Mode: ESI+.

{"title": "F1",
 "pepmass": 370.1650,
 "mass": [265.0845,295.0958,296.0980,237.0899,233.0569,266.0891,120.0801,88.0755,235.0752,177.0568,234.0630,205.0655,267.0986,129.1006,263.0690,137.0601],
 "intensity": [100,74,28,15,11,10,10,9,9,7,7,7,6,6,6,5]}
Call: Composition C21H24NO5+; not identified further. RT 235 s.

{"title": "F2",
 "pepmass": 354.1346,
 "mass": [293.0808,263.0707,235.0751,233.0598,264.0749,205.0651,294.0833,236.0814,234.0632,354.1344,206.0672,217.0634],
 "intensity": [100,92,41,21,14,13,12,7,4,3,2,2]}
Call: Tentative composition C20H20NO5+. RT 257 s.
Assigned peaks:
  205.0651 = C15H9O+
  233.0598 = C16H9O2+
  235.0751 = C16H11O2+
  263.0707 = C17H11O3+ (loss of C3H9NO2)
  293.0808 = C18H13O4+ (loss of C2H7NO)
  354.1344 = C20H20NO5+ (precursor)

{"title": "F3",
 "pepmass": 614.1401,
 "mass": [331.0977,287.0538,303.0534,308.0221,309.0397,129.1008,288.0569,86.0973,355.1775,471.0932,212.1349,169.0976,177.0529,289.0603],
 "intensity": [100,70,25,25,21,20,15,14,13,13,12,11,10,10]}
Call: Small ions: 169.0976 C8H13N2O2+, 86.0973 C5H12N+. Formula: undetermined. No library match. RT 238 s.

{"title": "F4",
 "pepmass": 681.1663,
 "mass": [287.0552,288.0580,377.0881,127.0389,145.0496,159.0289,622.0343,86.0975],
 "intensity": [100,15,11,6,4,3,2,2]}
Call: [M+H]+ of C30H32O18; a weak lead is Luteolin 7-(6''-malonylneohesperidoside), CC1OC(OC2C(Oc3cc(O)c4c(=O)cc(-c5ccc(O)c(O)c5)oc4c3)OC(COC(=O)CC(=O)O)C(O)C2O)C(O)C(O)C1O or something close to it. Likely class: Flavonoids. RT 241 s.
Assigned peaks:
  127.0389 = C6H7O3+
  287.0552 = C15H11O6+
  377.0881 = C18H17O9+

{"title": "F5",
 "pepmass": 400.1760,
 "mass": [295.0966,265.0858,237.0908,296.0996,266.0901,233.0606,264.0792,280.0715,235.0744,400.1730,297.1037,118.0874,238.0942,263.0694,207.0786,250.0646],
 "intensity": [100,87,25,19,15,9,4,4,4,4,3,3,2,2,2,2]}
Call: Tentative composition C22H26NO6+. RT 249 s.
Assigned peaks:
  237.0908 = C16H13O2+
  265.0858 = C17H13O3+
  295.0966 = C18H15O4+
  400.1730 = C22H26NO6+ (precursor)

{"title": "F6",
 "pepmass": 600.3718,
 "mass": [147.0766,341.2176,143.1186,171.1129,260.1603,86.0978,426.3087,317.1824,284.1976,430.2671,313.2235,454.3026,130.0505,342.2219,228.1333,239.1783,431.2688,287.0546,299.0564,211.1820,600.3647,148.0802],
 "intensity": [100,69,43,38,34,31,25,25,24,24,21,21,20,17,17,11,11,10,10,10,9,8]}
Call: Ion C27H50N7O8+, likely [M+H]+ of C27H49N7O8; structure open. RT 234 s.
Chance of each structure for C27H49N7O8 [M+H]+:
  CCC(C)C(NC(=O)CNC(=O)CNC(=O)C(N)CC(C)C)C(=O)NC(CC(C)C)C(=O)NC(CCC(N)=O)C(=O)O (in silico) 0.12
  CCC(C)C(NC(=O)C(CC(C)C)NC(=O)C(N)CC(N)=O)C(=O)NC(C(=O)NC(CCC(N)=O)C(=O)O)C(C)CC (in silico) 0.04
  not listed 0.84
Assigned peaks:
  130.0505 = C5H8NO3+
  143.1186 = C7H15N2O+
  147.0766 = C5H11N2O3+
  171.1129 = C8H15N2O2+
  228.1333 = C8H16N6O2+•
  260.1603 = C11H22N3O4+
  284.1976 = C14H26N3O3+
  313.2235 = C15H29N4O3+
  317.1824 = C13H25N4O5+
  341.2176 = C15H33O8+
  430.2671 = C19H36N5O6+
  454.3026 = C22H40N5O5+

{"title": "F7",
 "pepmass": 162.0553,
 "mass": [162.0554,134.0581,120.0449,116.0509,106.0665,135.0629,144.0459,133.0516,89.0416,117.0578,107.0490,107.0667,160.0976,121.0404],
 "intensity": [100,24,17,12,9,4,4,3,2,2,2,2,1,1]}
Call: Tentative composition C9H8NO2+. May be an in-source fragment. RT 44 s.

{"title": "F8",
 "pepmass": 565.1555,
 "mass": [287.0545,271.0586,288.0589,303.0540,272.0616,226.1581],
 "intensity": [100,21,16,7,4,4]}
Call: [M+H]+ of C26H28O14; a weak lead is Apiin, O=c1cc(-c2ccc(O)cc2)oc2cc(OC3OC(CO)C(O)C(O)C3OC3OCC(O)(CO)C3O)cc(O)c12 or something close to it. RT 243 s.
Chance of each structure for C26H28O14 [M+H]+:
  Apiin, O=c1cc(-c2ccc(O)cc2)oc2cc(OC3OC(CO)C(O)C(O)C3OC3OCC(O)(CO)C3O)cc(O)c12 0.47
  not listed 0.53
Assigned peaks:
  287.0545 = C15H11O6+

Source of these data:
Source given for the study: food metagenome
Acquired on: maXis
Study design: A broad survey of food and beverage samples (plant, animal, fungal, complex foods and drinks) profiled by untargeted LC-MS/MS after a standard ethanol extraction. The design is a reference catalogue of many food types rather than a controlled intervention.
Material: Octopus_cooked_NS_as_to_cooking_method
Setting: solid material, frozen
Method: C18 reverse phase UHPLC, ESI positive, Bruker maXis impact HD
Extract: ethanol-water (19:1)
Data set: GFOP - Food - Beverage - Data set 1
Keywords: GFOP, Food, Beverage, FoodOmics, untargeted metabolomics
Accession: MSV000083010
